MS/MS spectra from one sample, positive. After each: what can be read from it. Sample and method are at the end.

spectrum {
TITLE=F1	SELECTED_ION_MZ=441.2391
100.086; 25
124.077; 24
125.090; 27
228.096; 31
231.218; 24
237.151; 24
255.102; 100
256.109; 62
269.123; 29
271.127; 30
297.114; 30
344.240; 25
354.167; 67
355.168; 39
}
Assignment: [M+H]+ of C25H32N2O5, probably Cc1oc2c(C)c3oc(=O)c(CCC(=O)NCCCN4CCOCC4)c(C)c3cc2c1C. Likely class: Coumarins and derivatives. tR 4.4 min.
Peaks:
124.077: C7H10NO+
255.102: C16H15O3+ (*Cc1c(C)c2cc3c(C)c(C)oc3c(C)c2oc1=O)
271.127: C12H19N2O5+
297.114: C18H17O4+ (*C(=O)CCc1c(C)c2cc3c(C)c(C)oc3c(C)c2oc1=O)
354.167: C21H24NO4+ (*CCCNC(=O)CCc1c(C)c2cc3c(C)c(C)oc3c(C)c2oc1=O)
Chance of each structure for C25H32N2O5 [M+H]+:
Cc1oc2c(C)c3oc(=O)c(CCC(=O)NCCCN4CCOCC4)c(C)c3cc2c1C, p=84%
something else, p=16%

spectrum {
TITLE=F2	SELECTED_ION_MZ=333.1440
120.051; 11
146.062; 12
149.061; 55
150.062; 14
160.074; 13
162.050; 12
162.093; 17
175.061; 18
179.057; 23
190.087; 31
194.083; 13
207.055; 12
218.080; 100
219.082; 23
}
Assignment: Tentative composition C17H21N2O5+. tR 4.6 min.
Peaks:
146.062: C9H8NO+
149.061: C9H9O2+
162.093: C10H12NO+
175.061: C7H11O5+
190.087: C11H12NO2+
194.083: C10H12NO3+
218.080: C12H12NO3+

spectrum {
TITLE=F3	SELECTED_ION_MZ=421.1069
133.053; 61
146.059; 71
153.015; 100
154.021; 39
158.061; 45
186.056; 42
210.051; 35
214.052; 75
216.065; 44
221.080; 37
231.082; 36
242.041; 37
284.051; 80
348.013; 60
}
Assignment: [M+H]+ of C19H20N2O7S; best candidate, uncertain: CC1(C)CC(=O)c2c(O)cc(OCC(=O)Nc3ccc(S(N)(=O)=O)cc3)cc2O1. tR 4.6 min.
Peaks:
146.059: C9H8NO+
153.015: C2H5N2O6+
158.061: C10H8NO+
186.056: C11H8NO2+
216.065: C12H10NO3+
221.080: C12H13O4+
Chance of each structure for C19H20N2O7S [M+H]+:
CC1(C)CC(=O)c2c(O)cc(OCC(=O)Nc3ccc(S(N)(=O)=O)cc3)cc2O1, p=54%
something else, p=46%

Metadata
MS platform: maXis
Run type: standard
Material: natural product library compound MLS001162662
Method: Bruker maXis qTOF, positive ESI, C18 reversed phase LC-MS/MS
Title: NIH Natural Products Library
